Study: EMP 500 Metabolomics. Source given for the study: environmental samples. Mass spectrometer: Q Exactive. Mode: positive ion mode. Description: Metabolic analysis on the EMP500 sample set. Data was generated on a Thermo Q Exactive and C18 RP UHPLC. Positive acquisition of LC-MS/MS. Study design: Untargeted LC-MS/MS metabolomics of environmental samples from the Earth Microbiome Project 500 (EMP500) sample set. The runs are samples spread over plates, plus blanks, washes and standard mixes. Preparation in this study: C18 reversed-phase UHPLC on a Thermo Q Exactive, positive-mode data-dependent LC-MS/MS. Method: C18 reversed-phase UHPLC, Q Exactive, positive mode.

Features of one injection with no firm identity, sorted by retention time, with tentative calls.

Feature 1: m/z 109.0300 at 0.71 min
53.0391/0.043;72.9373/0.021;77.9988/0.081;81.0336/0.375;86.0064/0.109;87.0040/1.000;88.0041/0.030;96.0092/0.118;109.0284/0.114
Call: Ion C6H5O2+, likely [M+H]+ of C6H4O2; structure open. Much of the strong signal is not assigned to this ion.

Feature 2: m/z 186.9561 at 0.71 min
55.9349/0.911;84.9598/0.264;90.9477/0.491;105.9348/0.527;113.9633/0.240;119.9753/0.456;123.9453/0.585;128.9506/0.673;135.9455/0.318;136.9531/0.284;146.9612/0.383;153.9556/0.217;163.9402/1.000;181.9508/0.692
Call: Likely inorganic or metal-containing ion.

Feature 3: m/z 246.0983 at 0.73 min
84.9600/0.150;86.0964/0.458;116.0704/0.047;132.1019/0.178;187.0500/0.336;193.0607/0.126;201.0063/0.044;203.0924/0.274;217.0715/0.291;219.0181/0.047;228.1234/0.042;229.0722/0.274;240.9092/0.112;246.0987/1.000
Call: Ion C11H12N5O2+, likely [M+H]+ of C11H11N5O2; structure open.
Fragment ions: 187.0500 = C10H7N2O2+ loss of CH5N3; 203.0924 = C10H11N4O+ loss of HNCO; 217.0715 = C10H9N4O2+ loss of CH3N; 229.0722 = C11H9N4O2+ loss of NH3; 246.0987 = precursor
Candidates for C11H11N5O2 [M+H]+, with the chance of each: N=C1NC(=O)C(=C2CCNC(=O)c3[nH]ccc32)N1 0.21; other 0.79

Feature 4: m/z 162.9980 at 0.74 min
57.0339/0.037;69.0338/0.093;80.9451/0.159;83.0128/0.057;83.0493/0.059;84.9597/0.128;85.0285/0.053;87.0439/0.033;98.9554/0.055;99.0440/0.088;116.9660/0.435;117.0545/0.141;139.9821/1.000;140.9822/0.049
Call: Likely inorganic or metal-containing ion. This scan alone may not settle the call.

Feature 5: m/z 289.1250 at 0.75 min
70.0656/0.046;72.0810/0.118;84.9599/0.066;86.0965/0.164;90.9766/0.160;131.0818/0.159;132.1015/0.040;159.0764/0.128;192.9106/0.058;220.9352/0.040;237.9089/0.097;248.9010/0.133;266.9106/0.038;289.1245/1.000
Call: Fragments with one fitting formula: 86.0965 C5H12N+, 72.0810 C4H10N+, 70.0656 C4H8N+.

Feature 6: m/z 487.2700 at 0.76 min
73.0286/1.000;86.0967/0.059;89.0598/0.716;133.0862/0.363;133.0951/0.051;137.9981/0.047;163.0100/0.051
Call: Fragments with one fitting formula: 133.0862 C6H13O3+, 89.0598 C4H9O2+, 86.0967 C5H12N+, 73.0286 C3H5O2+.

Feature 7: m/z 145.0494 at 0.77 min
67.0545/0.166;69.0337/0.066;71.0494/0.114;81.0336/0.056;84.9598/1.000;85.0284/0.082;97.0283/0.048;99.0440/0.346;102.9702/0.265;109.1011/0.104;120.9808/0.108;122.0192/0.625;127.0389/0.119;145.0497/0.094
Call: Best ion formula, uncertain: C6H9O4+. Much of the strong signal is not assigned to this ion.

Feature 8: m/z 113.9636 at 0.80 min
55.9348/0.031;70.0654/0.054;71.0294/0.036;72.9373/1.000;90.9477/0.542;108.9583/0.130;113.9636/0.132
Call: Likely iron adduct ion: FeC2H4NO+.

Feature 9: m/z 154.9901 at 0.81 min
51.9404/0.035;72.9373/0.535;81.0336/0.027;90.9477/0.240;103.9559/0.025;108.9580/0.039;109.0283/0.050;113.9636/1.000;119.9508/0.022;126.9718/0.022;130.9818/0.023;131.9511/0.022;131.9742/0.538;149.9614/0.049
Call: Likely inorganic or metal-containing ion.

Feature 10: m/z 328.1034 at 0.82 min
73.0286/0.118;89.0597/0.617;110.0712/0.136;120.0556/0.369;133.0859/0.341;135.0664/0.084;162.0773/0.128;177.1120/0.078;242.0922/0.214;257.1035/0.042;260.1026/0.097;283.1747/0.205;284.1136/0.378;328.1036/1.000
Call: Ion C15H14N5O4+, likely [M+H]+ of C15H13N5O4; structure open.
Fragment ions: 73.0286 = C3H5O2+; 110.0712 = C5H8N3+; 120.0556 = C6H6N3+; 135.0664 = C6H7N4+; 162.0773 = C7H8N5+; 242.0922 = C13H12N3O2+ loss of C2H2N2O2; 257.1035 = C13H13N4O2+ loss of C2HNO2; 260.1026 = C13H14N3O3+ loss of C2N2O; 284.1136 = C14H14N5O2+ loss of CO2; 328.1036 = precursor

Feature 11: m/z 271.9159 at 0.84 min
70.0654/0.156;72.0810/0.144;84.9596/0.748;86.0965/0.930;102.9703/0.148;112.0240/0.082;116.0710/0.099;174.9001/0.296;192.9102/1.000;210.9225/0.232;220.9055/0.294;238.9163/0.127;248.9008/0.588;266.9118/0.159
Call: Likely inorganic or metal-containing ion.

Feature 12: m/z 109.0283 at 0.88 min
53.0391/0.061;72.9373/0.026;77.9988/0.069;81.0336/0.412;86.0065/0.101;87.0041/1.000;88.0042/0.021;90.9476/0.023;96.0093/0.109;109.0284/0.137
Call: Composition C6H5O2+; not identified further. Much of the strong signal is not assigned to this ion.

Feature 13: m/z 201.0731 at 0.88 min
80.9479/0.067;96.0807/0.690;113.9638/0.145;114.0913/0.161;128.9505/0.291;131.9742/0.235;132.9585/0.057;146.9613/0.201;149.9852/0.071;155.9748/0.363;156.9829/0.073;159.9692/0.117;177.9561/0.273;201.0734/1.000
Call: Likely inorganic or metal-containing ion. This scan alone may not settle the call.

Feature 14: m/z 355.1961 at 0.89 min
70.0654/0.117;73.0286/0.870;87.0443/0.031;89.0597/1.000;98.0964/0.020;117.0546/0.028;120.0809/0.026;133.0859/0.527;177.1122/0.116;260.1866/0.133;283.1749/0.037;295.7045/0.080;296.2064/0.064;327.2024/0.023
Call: Fragments with one fitting formula: 133.0859 C6H13O3+, 89.0597 C4H9O2+, 73.0286 C3H5O2+, 70.0654 C4H8N+.

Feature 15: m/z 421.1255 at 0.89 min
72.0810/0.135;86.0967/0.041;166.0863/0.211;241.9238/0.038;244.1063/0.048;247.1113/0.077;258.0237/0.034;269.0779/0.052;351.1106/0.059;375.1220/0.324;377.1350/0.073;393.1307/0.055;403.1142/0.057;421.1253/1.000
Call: Neutral losses: H2O to 403.1142, CO to 393.1307, CO2 to 377.1350. Fragments with one fitting formula: 86.0967 C5H12N+, 72.0810 C4H10N+.

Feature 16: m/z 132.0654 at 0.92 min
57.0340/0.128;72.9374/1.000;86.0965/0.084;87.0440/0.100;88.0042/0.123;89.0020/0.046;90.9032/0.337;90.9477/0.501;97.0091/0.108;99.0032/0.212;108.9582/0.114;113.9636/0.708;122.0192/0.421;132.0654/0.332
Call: Best ion formula, uncertain: C5H10NO3+. Much of the strong signal is not assigned to this ion.

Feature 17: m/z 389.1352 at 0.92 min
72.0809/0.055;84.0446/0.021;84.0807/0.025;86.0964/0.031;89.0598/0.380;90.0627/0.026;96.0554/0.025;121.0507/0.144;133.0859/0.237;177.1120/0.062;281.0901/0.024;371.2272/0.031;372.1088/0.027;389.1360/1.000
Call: Fragments with one fitting formula: 133.0859 C6H13O3+, 121.0507 C5H5N4+, 96.0554 C4H6N3+, 89.0598 C4H9O2+, 86.0964 C5H12N+, 84.0807 C5H10N+, 84.0446 C4H6NO+, 72.0809 C4H10N+.

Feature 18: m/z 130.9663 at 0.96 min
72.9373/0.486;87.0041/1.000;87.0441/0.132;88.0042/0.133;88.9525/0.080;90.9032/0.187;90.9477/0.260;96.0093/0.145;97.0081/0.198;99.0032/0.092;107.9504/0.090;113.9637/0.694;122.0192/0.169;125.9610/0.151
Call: Likely iron adduct ion: FeC2H5NO2+.

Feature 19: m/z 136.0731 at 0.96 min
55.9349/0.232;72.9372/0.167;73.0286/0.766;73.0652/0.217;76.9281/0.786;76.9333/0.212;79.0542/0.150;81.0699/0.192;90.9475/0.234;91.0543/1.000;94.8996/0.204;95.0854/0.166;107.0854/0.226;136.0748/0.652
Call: Composition C6H11NNaO+; not identified further. Another ion of the same compound would help confirm this.

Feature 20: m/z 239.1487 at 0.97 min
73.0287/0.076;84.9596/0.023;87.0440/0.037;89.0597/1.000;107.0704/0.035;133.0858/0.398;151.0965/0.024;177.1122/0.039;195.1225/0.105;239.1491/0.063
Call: Likely pentaethylene glycol, OCCOCCOCCOCCOCCO (C10H22O6, [M+H]+).
Fragment ions: 73.0287 = C3H5O2+; 89.0597 = C4H9O2+ (piece *CCOCCO); 133.0858 = C6H13O3+ (piece *CCOCCOCCO); 195.1225 = C8H19O5+ loss of C2H4O; 239.1491 = precursor
Candidates for C10H22O6 [M+H]+, with the chance of each: pentaethylene glycol, OCCOCCOCCOCCOCCO 0.88; other 0.12

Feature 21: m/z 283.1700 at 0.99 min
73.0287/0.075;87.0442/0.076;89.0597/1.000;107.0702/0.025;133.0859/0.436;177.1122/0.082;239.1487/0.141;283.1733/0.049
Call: Fragments with one fitting formula: 133.0859 C6H13O3+, 89.0597 C4H9O2+, 87.0442 C4H7O2+, 73.0287 C3H5O2+.

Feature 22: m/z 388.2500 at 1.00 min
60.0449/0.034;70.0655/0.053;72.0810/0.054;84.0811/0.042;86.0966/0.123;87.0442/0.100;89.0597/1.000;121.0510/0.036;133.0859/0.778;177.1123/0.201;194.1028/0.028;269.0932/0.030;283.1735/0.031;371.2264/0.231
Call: Fragments with one fitting formula: 133.0859 C6H13O3+, 89.0597 C4H9O2+, 87.0442 C4H7O2+, 86.0966 C5H12N+, 72.0810 C4H10N+, 70.0655 C4H8N+. Tentative formulas, best first: C20H38NO4S+ (score 0.39, explains 75%).

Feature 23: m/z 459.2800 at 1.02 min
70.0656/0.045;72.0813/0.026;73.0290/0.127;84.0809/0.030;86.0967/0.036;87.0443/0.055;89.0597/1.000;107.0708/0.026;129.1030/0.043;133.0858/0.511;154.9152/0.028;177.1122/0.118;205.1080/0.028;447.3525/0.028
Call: Tentatively decaethylene glycol, OCCOCCOCCOCCOCCOCCOCCOCCOCCOCCO (C20H42O11, [M+H]+).
Fragment ions: 73.0290 = C3H5O2+; 87.0443 = C4H7O2+; 89.0597 = C4H9O2+; 133.0858 = C6H13O3+; 177.1122 = C8H17O4+
Candidates for C20H42O11 [M+H]+, with the chance of each: decaethylene glycol, OCCOCCOCCOCCOCCOCCOCCOCCOCCOCCO 0.66; other 0.34

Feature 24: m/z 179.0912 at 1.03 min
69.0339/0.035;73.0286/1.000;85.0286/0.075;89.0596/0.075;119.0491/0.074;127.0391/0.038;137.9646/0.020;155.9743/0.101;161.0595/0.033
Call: Best ion formula, uncertain: C7H15O5+. The call may need more than this one scan.
Fragment ions: 73.0286 = C3H5O2+; 85.0286 = C4H5O2+ loss of C3H10O3; 89.0596 = C4H9O2+ loss of C3H6O3
Candidates for C7H14O5 [M+H]+, with the chance of each: 2-ethoxyoxane-3,4,5-triol, CCOC1OCC(O)C(O)C1O 0.13; 5,6-dimethoxyoxane-3,4-diol, COC1OCC(O)C(O)C1OC 0.03; other 0.84

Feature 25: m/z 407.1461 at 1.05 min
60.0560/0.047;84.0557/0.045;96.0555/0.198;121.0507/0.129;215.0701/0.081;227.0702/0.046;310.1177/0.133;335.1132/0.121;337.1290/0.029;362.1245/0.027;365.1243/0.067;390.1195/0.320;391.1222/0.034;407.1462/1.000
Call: Neutral losses: NH3 to 390.1195. Tentative formulas, best first: C20H19N6O4+ (score 0.59, explains 91%). If right, neutral C20H18N6O4, [M+H]+. If C20H19N6O4+: assigned ions: 390.1195 C20H16N5O4+, 365.1243 C19H17N4O4+, 362.1245 C19H16N5O3+, 337.1290 C18H17N4O3+, 335.1132 C18H15N4O3+, 310.1177 C17H16N3O3+, 227.0702 C14H11O3+, 215.0701 C13H11O3+, 121.0507 C5H5N4+, 96.0555 C4H6N3+, 84.0557 C3H6N3+.

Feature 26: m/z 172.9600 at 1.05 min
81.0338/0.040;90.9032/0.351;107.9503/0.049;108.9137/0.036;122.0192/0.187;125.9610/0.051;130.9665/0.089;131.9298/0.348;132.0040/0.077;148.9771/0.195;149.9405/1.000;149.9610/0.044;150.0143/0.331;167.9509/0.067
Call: Likely inorganic or metal-containing ion.

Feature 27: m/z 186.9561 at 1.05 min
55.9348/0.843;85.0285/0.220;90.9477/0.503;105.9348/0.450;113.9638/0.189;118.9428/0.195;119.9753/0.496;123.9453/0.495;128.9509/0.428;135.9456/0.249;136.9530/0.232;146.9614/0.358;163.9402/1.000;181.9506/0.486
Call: Likely inorganic or metal-containing ion.

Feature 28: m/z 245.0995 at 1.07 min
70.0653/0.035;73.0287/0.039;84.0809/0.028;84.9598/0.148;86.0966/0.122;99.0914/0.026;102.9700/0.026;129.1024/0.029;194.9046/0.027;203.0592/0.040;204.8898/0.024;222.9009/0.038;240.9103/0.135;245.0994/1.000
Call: Fragments with one fitting formula: 129.1024 C6H13N2O+, 99.0914 C5H11N2+, 86.0966 C5H12N+, 84.0809 C5H10N+, 73.0287 C3H5O2+, 70.0653 C4H8N+.

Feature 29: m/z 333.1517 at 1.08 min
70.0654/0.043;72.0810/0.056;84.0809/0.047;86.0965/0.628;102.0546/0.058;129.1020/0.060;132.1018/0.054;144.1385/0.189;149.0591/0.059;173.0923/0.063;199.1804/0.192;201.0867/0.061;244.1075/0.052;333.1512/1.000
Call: Fragments with one fitting formula: 173.0923 C7H13N2O3+, 144.1385 C8H18NO+, 132.1018 C6H14NO2+, 129.1020 C6H13N2O+, 102.0546 C4H8NO2+, 86.0965 C5H12N+, 84.0809 C5H10N+, 72.0810 C4H10N+, 70.0654 C4H8N+.
